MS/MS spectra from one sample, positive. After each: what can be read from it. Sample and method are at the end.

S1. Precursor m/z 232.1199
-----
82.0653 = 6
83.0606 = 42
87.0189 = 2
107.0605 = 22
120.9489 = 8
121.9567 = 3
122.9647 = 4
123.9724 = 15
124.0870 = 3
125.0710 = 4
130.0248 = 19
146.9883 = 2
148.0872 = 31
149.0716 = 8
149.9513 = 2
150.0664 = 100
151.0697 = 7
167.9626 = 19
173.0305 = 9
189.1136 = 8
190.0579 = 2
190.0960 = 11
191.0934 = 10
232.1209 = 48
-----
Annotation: C11H14N5O+; most likely C11H13N5O as [M+H]+. No structure assigned. Elutes at 6.4 min.
Peaks: 82.0653 C5H8N+; 83.0606 C4H7N2+; 107.0605 C6H7N2+; 125.0710 C6H9N2O+; 148.0872 C8H10N3+; 149.0716 C8H9N2O+; 150.0664 C7H8N3O+; 189.1136 C10H13N4+; 191.0934 C9H11N4O+; 232.1209 C11H14N5O+ (precursor)

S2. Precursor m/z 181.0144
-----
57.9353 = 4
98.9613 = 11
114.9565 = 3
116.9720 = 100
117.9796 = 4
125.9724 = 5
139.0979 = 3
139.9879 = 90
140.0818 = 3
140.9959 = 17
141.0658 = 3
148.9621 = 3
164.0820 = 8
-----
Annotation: Reads as inorganic or metal-containing ion. Elutes at 6.0 min.

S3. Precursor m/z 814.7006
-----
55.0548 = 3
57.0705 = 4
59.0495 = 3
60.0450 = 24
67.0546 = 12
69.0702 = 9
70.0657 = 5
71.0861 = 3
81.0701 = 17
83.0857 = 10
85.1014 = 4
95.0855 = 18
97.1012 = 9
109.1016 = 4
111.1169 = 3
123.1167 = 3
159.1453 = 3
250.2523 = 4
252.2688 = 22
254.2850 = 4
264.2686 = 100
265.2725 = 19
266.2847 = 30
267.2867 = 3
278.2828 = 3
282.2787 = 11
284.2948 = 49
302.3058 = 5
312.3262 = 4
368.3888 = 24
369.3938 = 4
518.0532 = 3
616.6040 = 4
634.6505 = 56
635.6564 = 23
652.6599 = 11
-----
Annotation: Low-mass fragments fit 97.1012 C7H13+, 95.0855 C7H11+, 83.0857 C6H11+, 81.0701 C6H9+, 70.0657 C4H8N+, 69.0702 C5H9+, 67.0546 C5H7+, 60.0450 C2H6NO+. No formula scored well. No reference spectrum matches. Elutes at 6.2 min.

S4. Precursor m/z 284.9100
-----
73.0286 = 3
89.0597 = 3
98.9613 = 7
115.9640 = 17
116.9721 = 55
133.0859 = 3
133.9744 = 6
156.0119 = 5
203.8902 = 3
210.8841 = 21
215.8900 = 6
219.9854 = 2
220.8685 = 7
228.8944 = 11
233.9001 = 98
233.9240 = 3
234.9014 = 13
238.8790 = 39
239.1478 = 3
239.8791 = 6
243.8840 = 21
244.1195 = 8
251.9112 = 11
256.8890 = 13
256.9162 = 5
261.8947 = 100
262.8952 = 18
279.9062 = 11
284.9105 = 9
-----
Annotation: Reads as inorganic or metal-containing ion. Elutes at 6.1 min.

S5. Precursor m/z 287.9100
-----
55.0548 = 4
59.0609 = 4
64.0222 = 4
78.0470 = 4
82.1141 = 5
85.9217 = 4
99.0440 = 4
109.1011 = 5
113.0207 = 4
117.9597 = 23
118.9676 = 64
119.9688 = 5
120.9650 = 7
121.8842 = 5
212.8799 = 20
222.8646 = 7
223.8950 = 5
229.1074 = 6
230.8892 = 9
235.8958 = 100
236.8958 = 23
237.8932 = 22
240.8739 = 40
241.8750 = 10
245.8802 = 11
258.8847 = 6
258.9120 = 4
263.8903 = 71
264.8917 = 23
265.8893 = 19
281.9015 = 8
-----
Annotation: Reads as inorganic or metal-containing ion. Elutes at 6.2 min.

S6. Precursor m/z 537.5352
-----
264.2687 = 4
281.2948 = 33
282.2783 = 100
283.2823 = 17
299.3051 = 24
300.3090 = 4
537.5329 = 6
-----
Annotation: [M+H]+ of C34H68N2O2; a weak lead is N-[2-(hexadecanoylamino)ethyl]hexadecanamide, CCCCCCCCCCCCCCCC(=O)NCCNC(=O)CCCCCCCCCCCCCCC or something close to it. Class: Fatty Acyls. Elutes at 6.1 min.
Ranked candidates for C34H68N2O2 [M+H]+: N-[2-(hexadecanoylamino)ethyl]hexadecanamide, CCCCCCCCCCCCCCCC(=O)NCCNC(=O)CCCCCCCCCCCCCCC 0.68; not listed 0.32
Peaks: 281.2948 C18H37N2+; 282.2783 C18H36NO+; 299.3051 C18H39N2O+; 537.5329 C34H69N2O2+ (precursor)

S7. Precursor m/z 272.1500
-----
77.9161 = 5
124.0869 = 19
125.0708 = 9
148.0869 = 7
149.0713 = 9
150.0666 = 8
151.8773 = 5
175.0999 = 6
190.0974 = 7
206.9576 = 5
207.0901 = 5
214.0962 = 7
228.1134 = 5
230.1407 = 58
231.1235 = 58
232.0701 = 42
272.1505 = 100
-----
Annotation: Ion formula probably C14H18N5O+. Another ion of the same compound would help confirm this. Elutes at 6.4 min.
Peaks: 124.0869 C6H10N3+; 125.0708 C6H9N2O+; 148.0869 C8H10N3+; 149.0713 C8H9N2O+; 150.0666 C7H8N3O+; 190.0974 C10H12N3O+; 214.0962 C12H12N3O+; 228.1134 C13H14N3O+; 230.1407 C12H16N5+; 231.1235 C12H15N4O+; 272.1505 C14H18N5O+ (precursor)

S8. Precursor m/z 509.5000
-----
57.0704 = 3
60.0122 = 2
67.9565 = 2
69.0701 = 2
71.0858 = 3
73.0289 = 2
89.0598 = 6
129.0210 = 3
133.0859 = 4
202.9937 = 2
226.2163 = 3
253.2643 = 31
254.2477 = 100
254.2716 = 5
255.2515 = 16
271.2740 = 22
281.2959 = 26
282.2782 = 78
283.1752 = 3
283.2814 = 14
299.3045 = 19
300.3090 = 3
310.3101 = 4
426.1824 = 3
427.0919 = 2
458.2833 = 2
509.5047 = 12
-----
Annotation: [M+H]+ of C32H64N2O2; probably N-[2-(tetradecanoylamino)ethyl]hexadecanamide, CCCCCCCCCCCCCCCC(=O)NCCNC(=O)CCCCCCCCCCCCC or a near isomer. Elutes at 6.3 min.
Ranked candidates for C32H64N2O2 [M+H]+: N-[2-(tetradecanoylamino)ethyl]hexadecanamide, CCCCCCCCCCCCCCCC(=O)NCCNC(=O)CCCCCCCCCCCCC 0.78; not listed 0.22
Peaks: 253.2643 C16H33N2+; 254.2477 C16H32NO+; 271.2740 C16H35N2O+; 281.2959 C18H37N2+; 282.2782 C18H36NO+; 299.3045 C18H39N2O+; 509.5047 C32H65N2O2+ (precursor)

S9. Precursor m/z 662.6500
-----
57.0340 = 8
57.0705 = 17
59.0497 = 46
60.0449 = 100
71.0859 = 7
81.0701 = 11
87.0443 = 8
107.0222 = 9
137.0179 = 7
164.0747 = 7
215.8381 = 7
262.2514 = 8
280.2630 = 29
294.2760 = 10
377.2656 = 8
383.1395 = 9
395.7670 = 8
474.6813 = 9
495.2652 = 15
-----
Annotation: C43H84NO3+; most likely C43H83NO3 as [M+H]+. No structure assigned. A better scan would help confirm this. Elutes at 6.2 min.
Peaks: 57.0340 C3H5O+; 57.0705 C4H9+; 59.0497 C3H7O+; 60.0449 C2H6NO+; 71.0859 C5H11+; 81.0701 C6H9+; 87.0443 C4H7O2+; 262.2514 C18H32N+; 280.2630 C18H34NO+

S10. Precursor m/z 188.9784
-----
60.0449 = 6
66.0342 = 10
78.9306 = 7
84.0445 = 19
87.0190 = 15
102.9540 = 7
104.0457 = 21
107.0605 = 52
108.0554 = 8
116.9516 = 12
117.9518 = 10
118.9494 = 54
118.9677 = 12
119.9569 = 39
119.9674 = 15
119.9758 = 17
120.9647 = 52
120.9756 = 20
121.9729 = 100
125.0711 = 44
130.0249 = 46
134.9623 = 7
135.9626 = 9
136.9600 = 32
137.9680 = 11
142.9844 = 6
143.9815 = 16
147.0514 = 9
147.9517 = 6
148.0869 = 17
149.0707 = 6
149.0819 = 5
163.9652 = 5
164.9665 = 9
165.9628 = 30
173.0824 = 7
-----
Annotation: Reads as inorganic or metal-containing ion. Elutes at 6.3 min.

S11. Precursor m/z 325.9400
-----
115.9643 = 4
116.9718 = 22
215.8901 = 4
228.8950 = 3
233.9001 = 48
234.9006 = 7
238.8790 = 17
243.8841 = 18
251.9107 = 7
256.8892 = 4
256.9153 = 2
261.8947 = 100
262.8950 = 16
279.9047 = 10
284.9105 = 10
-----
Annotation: Reads as inorganic or metal-containing ion. Elutes at 6.1 min.

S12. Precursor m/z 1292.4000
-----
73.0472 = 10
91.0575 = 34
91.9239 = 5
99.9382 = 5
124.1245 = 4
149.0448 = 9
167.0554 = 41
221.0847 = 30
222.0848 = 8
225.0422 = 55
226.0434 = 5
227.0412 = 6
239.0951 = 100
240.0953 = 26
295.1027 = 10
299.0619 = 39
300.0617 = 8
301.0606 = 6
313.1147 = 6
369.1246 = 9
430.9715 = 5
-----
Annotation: Reads as siloxane background ion. Elutes at 6.3 min.

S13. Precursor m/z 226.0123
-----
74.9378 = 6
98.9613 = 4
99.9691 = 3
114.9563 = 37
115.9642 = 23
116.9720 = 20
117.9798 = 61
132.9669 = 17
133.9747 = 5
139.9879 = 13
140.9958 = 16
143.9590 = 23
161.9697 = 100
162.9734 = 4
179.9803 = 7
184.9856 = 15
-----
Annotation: Reads as inorganic or metal-containing ion. Elutes at 6.0 min.

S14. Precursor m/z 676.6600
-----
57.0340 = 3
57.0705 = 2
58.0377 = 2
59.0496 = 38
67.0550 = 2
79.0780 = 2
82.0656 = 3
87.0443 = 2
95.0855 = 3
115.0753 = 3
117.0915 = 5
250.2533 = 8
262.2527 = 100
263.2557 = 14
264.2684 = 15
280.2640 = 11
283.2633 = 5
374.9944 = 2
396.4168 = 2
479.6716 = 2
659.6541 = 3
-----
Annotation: A weak lead: Cer 44:2;O2, C44H85NO3, [M+H]+. Elutes at 6.1 min.
Peaks: 59.0496 C3H7O+; 117.0915 C6H13O2+; 250.2533 C17H32N+; 262.2527 C18H32N+; 264.2684 C18H34N+; 280.2640 C18H34NO+; 283.2633 C18H35O2+

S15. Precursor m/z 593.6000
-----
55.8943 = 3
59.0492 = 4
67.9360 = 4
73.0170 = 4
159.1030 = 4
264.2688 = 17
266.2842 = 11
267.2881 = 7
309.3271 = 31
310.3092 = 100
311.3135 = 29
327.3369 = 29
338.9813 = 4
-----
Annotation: [M+H]+ of C38H76N2O2; probably CCCCCCCCCCCCCCCCCC(=O)NCCNC(=O)CCCCCCCCCCCCCCCCC or a near isomer. Class: Fatty Acyls. Elutes at 6.2 min.
Ranked candidates for C38H76N2O2 [M+H]+: CCCCCCCCCCCCCCCCCC(=O)NCCNC(=O)CCCCCCCCCCCCCCCCC 0.73; not listed 0.27
Peaks: 59.0492 C3H7O+; 264.2688 C18H34N+; 266.2842 C18H36N+; 309.3271 C20H41N2+; 310.3092 C20H40NO+; 327.3369 C20H43N2O+

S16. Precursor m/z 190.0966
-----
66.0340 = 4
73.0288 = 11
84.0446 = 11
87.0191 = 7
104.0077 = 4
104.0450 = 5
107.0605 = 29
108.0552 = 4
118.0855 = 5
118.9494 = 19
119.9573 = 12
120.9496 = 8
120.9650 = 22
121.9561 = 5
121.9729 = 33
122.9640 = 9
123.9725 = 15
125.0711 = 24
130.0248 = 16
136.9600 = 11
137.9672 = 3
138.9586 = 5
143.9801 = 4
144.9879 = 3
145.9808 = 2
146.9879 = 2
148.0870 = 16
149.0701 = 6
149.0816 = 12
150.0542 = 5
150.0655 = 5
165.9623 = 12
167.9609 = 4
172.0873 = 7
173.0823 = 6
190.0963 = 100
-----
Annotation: C10H12N3O+; most likely C10H11N3O as [M+H]+. No structure assigned. Elutes at 6.4 min.

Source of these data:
Source: Homo sapiens
Acquired on: Q Exactive
This injection: run type: standard; extract: ethanol-water (9:1); method: C18 reverse phase, positive ESI, Q Exactive
